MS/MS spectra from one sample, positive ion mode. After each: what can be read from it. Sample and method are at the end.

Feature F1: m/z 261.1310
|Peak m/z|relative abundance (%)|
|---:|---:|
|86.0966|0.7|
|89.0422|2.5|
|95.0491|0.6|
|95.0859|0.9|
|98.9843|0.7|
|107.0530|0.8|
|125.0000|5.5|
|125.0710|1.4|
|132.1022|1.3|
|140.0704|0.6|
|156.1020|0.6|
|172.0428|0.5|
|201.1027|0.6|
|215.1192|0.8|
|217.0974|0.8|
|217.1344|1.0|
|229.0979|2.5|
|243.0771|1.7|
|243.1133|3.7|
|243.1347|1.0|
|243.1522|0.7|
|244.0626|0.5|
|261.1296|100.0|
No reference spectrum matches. No formula scored well. Small ions: 156.1020 C8H14NO2+, 140.0704 C7H10NO2+, 132.1022 C6H14NO2+, 125.0710 C6H9N2O+, 95.0859 C7H11+, 95.0491 C6H7O+, 86.0966 C5H12N+. Retention time: 44 s.

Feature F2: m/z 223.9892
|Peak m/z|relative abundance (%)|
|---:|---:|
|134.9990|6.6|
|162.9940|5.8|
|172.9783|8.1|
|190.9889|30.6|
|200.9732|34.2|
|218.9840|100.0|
Likely metal adduct ion. Retention time: 36 s.

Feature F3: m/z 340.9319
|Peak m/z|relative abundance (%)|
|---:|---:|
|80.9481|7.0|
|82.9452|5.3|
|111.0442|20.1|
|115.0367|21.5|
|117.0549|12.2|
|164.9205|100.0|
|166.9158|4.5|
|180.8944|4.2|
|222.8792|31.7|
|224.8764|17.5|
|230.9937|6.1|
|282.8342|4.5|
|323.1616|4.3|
Likely inorganic or metal-containing ion. Retention time: 39 s.

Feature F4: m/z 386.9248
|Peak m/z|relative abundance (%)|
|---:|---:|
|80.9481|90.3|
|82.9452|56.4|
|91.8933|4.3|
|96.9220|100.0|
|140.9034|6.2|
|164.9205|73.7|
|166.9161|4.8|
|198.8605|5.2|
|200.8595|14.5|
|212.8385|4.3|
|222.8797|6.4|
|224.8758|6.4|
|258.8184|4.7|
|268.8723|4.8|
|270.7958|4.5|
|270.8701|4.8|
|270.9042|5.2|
Likely inorganic or metal-containing ion. Retention time: 38 s.

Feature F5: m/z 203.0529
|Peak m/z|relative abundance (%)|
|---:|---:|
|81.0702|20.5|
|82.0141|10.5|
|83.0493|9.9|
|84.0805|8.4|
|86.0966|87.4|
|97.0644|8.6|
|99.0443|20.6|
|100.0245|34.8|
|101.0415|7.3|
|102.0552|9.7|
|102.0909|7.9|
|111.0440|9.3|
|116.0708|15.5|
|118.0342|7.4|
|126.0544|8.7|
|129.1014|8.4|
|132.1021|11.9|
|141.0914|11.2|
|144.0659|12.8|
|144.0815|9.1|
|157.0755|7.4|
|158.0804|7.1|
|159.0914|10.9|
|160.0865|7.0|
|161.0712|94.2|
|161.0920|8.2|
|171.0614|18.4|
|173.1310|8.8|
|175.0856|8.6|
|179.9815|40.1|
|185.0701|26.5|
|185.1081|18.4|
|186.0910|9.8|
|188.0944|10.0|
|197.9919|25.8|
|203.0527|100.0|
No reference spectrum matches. No formula scored well. Small ions: 97.0644 C6H9O+. Retention time: 40 s.

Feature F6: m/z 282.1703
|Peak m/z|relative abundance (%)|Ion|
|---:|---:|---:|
|80.0499|0.8|C5H6N+|
|84.0811|0.7|C5H10N+|
|105.0700|0.8|C8H9+|
|149.0963|1.2|C10H13O+|
|151.0754|1.3|C9H11O2+|
|162.0915|0.7|C10H12NO+|
|176.1070|1.5|C11H14NO+|
|178.0864|2.3|C10H12NO2+|
|182.1542|3.3|C11H20NO+|
|190.0862|1.1||
|190.1224|0.9|C12H16NO+ (loss of C3H8O3)|
|194.1182|2.0|C11H16NO2+ (loss of C4H8O2)|
|204.1022|2.2|C12H14NO2+ (loss of C3H10O2)|
|208.0965|0.7|C11H14NO3+ (loss of C4H10O)|
|208.1335|2.8|C12H18NO2+ (loss of C3H6O2)|
|218.1176|1.4|C13H16NO2+ (loss of C2H8O2)|
|220.0964|0.7|C12H14NO3+ (loss of C3H10O)|
|220.1329|0.7|C13H18NO2+ (loss of C2H6O2)|
|222.1109|0.8||
|222.1487|2.8|C13H20NO2+ (loss of C2H4O2)|
|224.0919|1.6|C11H14NO4+ (loss of C4H10)|
|232.0966|1.8||
|236.0923|1.0||
|236.1285|5.4|C13H18NO3+ (loss of C2H6O)|
|236.1637|1.0|C14H22NO2+ (loss of CH2O2)|
|237.1243|0.9||
|240.1227|0.8|C12H18NO4+ (loss of C3H6)|
|246.1116|1.2||
|250.1064|1.6||
|250.1443|1.2|C14H20NO3+ (loss of CH4O)|
|264.0874|1.9||
|264.1234|10.3||
|264.1599|3.2|C15H22NO3+ (loss of H2O)|
|264.1960|1.3||
|265.1188|2.5||
|282.1705|100.0|C15H24NO4+ precursor|
C15H24NO4+; most likely C15H23NO4 as [M+H]+. No structure assigned. Retention time: 43 s.

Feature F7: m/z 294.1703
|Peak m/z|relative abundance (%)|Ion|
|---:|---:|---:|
|84.0814|0.7|C5H10N+|
|95.0491|0.7|C6H7O+|
|96.0810|1.1|C6H10N+|
|101.0599|0.7|C5H9O2+|
|120.0810|1.4|C8H10N+|
|132.0657|2.3|C5H10NO3+|
|133.0693|1.9||
|160.0608|3.0|C6H10NO4+|
|161.0643|3.7||
|161.0961|0.9|C11H13O+|
|162.0911|0.7|C10H12NO+|
|164.1436|1.0|C11H18N+|
|166.0864|1.0|C9H12NO2+|
|178.1593|0.7|C12H20N+|
|194.1185|1.0|C11H16NO2+|
|216.1025|0.8|C13H14NO2+ (loss of C3H10O2)|
|220.0970|0.7|C12H14NO3+ (loss of C4H10O)|
|220.1339|0.9|C13H18NO2+ (loss of C3H6O2)|
|221.1176|1.3|C13H17O3+ (loss of C3H7NO)|
|230.1179|0.7|C14H16NO2+ (loss of C2H8O2)|
|230.1545|0.7|C15H20NO+ (loss of CH2O2 + H2O)|
|231.1133|0.9||
|232.1320|0.9||
|234.1494|2.0|C14H20NO2+ (loss of C2H4O2)|
|248.1660|1.1||
|249.1252|0.8||
|250.1828|0.8||
|262.1071|1.0||
|262.1250|0.8||
|262.1451|1.4||
|276.0881|1.1||
|276.1252|3.1||
|276.1610|2.0||
|276.1964|2.0||
|277.1181|2.8||
|294.1705|100.0|C16H24NO4+ precursor|
Composition C16H24NO4+; not identified further. A better scan would help confirm this. Retention time: 44 s.

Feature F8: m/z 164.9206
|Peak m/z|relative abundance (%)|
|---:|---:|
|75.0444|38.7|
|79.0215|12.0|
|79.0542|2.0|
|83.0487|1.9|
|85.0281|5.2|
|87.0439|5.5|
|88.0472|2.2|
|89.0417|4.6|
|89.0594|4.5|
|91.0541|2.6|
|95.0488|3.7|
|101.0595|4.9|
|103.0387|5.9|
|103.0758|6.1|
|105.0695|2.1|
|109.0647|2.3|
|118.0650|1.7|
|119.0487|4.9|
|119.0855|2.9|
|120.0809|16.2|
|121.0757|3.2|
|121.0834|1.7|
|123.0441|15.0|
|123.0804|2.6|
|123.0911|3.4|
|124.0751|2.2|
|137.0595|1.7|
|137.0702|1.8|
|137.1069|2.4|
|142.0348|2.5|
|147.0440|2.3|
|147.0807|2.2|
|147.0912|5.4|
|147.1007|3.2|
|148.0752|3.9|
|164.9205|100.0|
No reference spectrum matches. No formula scored well. Retention time: 39 s.

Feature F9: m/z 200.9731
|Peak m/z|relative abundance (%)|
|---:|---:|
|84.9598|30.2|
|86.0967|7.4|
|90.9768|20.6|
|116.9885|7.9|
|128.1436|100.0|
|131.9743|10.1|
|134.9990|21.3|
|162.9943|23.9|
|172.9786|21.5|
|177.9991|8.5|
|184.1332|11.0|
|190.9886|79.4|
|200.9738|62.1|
Probably not a sample metabolite as such: calcium adduct ion, CaC8H3NO3+. Retention time: 36 s.

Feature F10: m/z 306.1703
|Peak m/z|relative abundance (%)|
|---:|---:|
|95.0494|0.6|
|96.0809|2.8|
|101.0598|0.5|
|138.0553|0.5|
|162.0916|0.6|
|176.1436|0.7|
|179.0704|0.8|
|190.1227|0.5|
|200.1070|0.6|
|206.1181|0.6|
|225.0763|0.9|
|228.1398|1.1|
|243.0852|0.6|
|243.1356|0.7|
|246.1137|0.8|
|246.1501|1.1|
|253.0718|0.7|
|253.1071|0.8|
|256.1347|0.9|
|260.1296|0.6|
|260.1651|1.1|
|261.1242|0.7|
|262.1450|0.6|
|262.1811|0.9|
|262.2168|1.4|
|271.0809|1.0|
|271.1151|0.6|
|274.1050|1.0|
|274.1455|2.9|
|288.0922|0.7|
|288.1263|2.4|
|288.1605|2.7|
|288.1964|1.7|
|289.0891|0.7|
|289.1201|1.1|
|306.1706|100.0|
Tentative composition C17H24NO4+. Retention time: 45 s.

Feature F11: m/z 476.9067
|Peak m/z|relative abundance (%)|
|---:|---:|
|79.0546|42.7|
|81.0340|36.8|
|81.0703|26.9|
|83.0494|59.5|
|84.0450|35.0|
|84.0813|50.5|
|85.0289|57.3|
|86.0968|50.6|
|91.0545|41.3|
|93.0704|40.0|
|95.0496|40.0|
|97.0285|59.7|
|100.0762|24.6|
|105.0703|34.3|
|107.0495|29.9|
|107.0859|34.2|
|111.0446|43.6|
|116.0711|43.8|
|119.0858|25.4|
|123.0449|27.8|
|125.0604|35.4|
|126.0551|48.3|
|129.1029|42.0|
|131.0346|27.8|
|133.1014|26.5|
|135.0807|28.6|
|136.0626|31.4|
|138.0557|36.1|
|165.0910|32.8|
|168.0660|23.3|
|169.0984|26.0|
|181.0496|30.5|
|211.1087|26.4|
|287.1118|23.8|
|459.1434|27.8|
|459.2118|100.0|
Likely inorganic or metal-containing ion. A better scan would help confirm this. Retention time: 39 s.

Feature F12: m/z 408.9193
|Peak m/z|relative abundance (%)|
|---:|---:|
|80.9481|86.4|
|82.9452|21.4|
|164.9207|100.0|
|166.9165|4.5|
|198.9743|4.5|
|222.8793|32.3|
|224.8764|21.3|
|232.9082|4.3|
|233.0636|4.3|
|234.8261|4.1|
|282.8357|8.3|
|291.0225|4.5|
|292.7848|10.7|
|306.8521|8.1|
Likely inorganic or metal-containing ion. Retention time: 38 s.

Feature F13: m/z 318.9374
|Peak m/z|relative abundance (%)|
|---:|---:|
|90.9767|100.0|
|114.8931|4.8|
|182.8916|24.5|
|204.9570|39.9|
Likely inorganic or metal-containing ion. Retention time: 37 s.

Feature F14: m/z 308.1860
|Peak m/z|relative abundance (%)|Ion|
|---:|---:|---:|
|94.0652|0.9|C6H8N+|
|95.0494|0.6|C6H7O+|
|99.0442|0.5|C5H7O2+|
|111.0441|0.5|C6H7O2+|
|120.0808|0.8|C8H10N+|
|138.0551|1.5|C7H8NO2+|
|138.1278|0.5|C9H16N+|
|161.0640|0.6||
|174.0760|0.5|C7H12NO4+|
|175.0792|0.6||
|178.1592|0.8|C12H20N+|
|208.1343|0.5|C12H18NO2+|
|218.1185|0.6|C13H16NO2+ (loss of C4H10O2)|
|234.1138|0.6||
|234.1487|0.8|C14H20NO2+ (loss of C3H6O2)|
|244.0963|0.6||
|248.1274|0.7|C14H18NO3+ (loss of C3H8O)|
|248.1652|1.0|C15H22NO2+ (loss of C2H4O2)|
|262.1091|0.6||
|262.1815|0.6||
|264.1964|1.1|C16H26NO2+ (loss of CO2)|
|272.1648|0.6|C17H22NO2+ (loss of 2 H2O)|
|290.1057|1.3||
|290.1420|1.7||
|290.1758|1.8|C17H24NO3+ (loss of H2O)|
|291.0983|0.7||
|291.1339|3.8||
|308.1860|100.0|C17H26NO4+ precursor|
Tentative composition C17H26NO4+. A better scan would help confirm this. Retention time: 43 s.

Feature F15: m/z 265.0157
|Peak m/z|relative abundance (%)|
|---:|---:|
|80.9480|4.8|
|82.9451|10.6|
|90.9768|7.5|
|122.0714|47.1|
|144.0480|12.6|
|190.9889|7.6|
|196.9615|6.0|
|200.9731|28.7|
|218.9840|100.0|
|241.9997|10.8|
Likely inorganic or metal-containing ion. Retention time: 37 s.

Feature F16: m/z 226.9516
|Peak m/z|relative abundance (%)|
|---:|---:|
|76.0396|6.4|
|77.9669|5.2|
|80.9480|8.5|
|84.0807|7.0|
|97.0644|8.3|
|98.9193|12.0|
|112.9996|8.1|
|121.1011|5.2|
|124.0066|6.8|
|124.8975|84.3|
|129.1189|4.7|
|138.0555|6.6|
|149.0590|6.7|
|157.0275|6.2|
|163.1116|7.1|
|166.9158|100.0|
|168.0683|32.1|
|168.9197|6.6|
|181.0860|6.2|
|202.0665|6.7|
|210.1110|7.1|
Likely inorganic or metal-containing ion. A better scan would help confirm this. Retention time: 39 s.

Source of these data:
Source given for the study: Ocean Environmental Samples
Mass spectrometer: Q Exactive
Sample metadata: method: Q Exactive LC-MS
Title: 220420 PlumesBlooms EnvMetabOrbi
Keywords: Ocean
